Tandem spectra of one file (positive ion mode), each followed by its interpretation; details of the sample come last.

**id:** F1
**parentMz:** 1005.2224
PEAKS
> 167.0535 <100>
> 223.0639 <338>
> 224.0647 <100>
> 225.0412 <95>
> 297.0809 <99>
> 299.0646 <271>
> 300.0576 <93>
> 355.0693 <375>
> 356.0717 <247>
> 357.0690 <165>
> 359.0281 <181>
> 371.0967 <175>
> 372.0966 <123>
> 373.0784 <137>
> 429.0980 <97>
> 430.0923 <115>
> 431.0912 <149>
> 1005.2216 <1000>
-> Likely siloxane background ion. Estimated probability 0.95. tR 9.4 min.

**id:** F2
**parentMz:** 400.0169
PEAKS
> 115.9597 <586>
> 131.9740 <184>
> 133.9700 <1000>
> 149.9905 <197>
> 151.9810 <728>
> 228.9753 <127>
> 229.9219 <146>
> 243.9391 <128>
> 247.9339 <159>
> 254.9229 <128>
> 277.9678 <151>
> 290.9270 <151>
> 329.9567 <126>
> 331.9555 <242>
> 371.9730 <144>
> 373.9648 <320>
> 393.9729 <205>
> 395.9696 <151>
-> Likely inorganic or metal-containing ion. Estimated probability 0.80. tR 5.6 min.

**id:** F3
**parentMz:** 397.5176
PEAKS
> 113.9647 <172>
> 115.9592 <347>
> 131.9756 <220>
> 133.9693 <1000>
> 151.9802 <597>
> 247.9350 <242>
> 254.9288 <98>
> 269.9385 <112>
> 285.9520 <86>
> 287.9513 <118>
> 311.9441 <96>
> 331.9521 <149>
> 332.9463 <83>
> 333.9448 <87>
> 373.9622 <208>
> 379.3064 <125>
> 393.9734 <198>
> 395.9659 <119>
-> Likely inorganic or metal-containing ion. Estimated probability 0.80. tR 5.7 min.

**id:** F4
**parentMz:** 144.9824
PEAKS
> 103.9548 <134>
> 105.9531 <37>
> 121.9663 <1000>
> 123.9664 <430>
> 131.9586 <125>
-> Likely inorganic or metal-containing ion. Estimated probability 0.80. tR 8.9 min.

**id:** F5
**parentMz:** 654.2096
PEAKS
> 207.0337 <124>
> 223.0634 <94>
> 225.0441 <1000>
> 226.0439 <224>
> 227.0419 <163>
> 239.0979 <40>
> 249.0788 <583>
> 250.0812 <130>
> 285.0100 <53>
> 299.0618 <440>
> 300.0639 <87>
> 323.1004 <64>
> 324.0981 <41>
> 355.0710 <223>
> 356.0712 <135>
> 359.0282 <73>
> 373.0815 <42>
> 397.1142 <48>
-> Likely siloxane background ion. Estimated probability 0.95. tR 9.0 min.

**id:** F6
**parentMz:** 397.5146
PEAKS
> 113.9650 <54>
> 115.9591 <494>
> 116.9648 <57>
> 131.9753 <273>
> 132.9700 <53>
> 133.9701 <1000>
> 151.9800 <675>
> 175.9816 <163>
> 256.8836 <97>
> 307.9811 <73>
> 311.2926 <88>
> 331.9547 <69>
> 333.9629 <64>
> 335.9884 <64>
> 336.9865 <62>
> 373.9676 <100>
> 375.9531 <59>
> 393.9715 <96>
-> Likely inorganic or metal-containing ion. Estimated probability 0.80. tR 6.9 min.

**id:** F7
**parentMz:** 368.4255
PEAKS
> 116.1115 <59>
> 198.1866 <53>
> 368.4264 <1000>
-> Ion formula probably C25H54N+. A better scan would help confirm this. tR 10.4 min.

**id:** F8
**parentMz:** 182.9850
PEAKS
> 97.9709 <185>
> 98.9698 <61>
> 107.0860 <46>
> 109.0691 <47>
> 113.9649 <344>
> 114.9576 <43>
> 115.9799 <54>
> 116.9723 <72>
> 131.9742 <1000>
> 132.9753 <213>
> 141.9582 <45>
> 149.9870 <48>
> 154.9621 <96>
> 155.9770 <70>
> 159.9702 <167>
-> Likely inorganic or metal-containing ion. Estimated probability 0.80. tR 2.9 min.

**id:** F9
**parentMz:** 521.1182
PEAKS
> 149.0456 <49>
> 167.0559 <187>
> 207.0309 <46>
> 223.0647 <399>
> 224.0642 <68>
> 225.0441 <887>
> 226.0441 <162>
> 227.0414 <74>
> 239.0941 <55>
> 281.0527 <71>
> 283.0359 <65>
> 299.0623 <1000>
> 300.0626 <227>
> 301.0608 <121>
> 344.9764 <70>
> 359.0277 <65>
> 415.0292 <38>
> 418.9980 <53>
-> Likely siloxane background ion. Estimated probability 0.95. tR 8.3 min.

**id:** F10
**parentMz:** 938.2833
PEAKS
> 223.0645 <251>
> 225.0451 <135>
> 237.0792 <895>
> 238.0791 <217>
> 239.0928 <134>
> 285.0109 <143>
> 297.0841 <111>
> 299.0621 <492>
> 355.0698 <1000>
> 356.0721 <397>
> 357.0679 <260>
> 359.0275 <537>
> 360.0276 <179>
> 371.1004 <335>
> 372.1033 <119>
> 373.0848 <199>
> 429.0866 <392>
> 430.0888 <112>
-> Likely siloxane background ion. Estimated probability 0.95. tR 10.5 min.

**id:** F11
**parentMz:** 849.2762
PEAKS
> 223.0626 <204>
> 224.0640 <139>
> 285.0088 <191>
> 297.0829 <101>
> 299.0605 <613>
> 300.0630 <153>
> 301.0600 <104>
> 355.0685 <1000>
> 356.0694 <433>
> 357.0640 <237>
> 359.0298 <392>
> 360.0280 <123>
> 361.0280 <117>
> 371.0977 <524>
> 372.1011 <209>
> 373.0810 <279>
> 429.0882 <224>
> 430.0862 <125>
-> Likely siloxane background ion. Estimated probability 0.95. tR 10.4 min.

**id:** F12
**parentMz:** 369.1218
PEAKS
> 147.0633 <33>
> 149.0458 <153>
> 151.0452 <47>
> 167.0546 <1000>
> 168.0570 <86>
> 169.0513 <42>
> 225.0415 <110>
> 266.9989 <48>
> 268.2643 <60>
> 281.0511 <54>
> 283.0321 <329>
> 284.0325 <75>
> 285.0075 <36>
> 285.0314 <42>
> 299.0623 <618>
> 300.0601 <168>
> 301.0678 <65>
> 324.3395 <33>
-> Likely siloxane background ion. Estimated probability 0.95. tR 7.8 min.

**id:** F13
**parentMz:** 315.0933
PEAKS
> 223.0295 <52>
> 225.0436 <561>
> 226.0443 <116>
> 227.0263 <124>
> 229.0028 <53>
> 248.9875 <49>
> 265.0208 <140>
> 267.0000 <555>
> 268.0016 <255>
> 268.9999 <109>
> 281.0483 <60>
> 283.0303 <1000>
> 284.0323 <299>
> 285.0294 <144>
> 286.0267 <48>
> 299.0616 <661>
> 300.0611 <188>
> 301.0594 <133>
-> Likely siloxane background ion. Estimated probability 0.95. tR 7.2 min.

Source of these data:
Acquired on: maXis
Sample: method: positive ESI, C18, maXis qTOF; run type: blank
Dataset: BileAcid - AnimalExtracts 88 positive
Tags: bile acid, animal extract
